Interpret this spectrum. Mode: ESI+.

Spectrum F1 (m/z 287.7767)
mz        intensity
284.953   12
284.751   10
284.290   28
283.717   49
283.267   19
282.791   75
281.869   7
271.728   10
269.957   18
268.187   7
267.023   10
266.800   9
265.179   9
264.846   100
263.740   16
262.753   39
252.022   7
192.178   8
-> Reads as inorganic or metal-containing ion. tR 20.2 min.

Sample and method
Sample origin: Fungi
Mass spectrometer: amaZon X
Preparation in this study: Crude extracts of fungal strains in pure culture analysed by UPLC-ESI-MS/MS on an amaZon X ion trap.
Method: UPLC-ESI-MS/MS, amaZon X
Setting: root endosphere isolate
Material: crude extract of pure fungal culture
Study: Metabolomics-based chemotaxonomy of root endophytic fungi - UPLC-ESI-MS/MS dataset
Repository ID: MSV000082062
